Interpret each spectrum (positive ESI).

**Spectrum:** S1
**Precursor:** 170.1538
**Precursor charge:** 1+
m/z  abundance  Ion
170.1540  51  C10H20NO+ precursor
160.1953  5
157.8561  5
152.8443  5
128.9126  5
128.1436  100  C8H18N+
128.1068  5  C7H14NO+
124.0867  6
111.1172  13  C8H15+
111.0808  16  C7H11O+
109.0652  8
100.9064  6
100.1125  60  C6H14N+
89.0715  11
72.0451  14  C3H6NO+
69.0706  45  C5H9+
60.0453  26  C2H6NO+
59.0612  5
55.0549  7  C4H7+
$$$$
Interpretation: Ion C10H20NO+, likely [M+H]+ of C10H19NO; structure open. Confidence 0.86. Eluted at 13.7 min.

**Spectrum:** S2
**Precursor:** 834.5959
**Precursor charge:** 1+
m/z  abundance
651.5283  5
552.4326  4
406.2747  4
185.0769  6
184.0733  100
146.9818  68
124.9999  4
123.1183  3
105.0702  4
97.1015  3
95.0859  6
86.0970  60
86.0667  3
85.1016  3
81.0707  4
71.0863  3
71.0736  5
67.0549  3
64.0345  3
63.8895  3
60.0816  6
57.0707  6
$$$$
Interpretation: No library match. Formula: undetermined. Eluted at 13.8 min.

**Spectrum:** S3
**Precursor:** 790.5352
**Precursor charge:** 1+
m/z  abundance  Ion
671.3423  1
650.5262  2
649.5161  6
443.2566  2
341.3059  4
285.8794  1
186.0949  2
186.0783  10
185.0771  19
184.0734  100
164.0083  25  C2H8NNaO4P+
146.9819  1
125.0006  4
120.9663  24
109.1021  1
95.0863  2
93.0708  2
91.0545  2
87.1003  3
86.0970  13  C5H12N+
85.1021  1
83.0863  2
81.0709  3
79.0551  2
71.0864  3
67.0551  2
60.0817  2
57.0708  3
$$$$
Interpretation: Tentative composition C43H78NNaO8P+. Confidence 0.77. Eluted at 13.8 min.

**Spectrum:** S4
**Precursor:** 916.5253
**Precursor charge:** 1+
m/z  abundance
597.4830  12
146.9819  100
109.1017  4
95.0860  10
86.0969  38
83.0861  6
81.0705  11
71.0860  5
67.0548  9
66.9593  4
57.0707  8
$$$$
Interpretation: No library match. Formula: undetermined. Eluted at 13.8 min.

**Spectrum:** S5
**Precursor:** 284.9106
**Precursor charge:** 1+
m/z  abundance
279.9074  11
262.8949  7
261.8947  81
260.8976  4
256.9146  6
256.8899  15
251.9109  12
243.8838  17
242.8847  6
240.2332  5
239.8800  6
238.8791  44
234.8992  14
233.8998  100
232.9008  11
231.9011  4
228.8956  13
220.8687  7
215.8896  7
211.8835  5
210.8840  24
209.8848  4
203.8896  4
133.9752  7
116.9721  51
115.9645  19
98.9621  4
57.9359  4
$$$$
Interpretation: Likely inorganic or metal-containing ion. Confidence 0.80. Eluted at 13.9 min.

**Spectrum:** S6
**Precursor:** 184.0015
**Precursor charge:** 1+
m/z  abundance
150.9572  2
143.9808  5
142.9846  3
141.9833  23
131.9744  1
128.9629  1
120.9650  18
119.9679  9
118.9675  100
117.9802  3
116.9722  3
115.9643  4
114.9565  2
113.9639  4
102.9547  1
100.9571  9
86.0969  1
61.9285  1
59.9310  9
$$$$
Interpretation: Likely inorganic or metal-containing ion. Confidence 0.80. Eluted at 14.0 min.

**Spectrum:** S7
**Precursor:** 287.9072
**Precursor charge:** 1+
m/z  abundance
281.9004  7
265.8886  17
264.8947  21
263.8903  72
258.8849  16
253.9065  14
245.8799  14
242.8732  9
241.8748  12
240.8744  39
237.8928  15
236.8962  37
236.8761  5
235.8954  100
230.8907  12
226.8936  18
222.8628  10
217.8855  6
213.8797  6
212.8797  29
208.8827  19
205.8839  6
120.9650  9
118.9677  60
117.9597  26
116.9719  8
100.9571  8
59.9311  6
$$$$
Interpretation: Likely inorganic or metal-containing ion. Confidence 0.80. Eluted at 14.0 min.

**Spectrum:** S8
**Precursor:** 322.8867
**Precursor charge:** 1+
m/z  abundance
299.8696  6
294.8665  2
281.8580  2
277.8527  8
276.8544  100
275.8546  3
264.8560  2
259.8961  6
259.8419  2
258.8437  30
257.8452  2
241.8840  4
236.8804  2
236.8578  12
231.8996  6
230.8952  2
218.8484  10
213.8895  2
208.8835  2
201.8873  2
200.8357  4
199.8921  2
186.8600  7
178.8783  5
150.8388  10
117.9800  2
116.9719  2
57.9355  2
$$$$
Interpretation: Likely inorganic or metal-containing ion. Confidence 0.80. Eluted at 14.0 min.

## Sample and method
Instrument: Q Exactive
Sample: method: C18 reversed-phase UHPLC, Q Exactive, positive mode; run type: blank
Data set: Lab Serum Samples - No Phree Kit 020520
Accession: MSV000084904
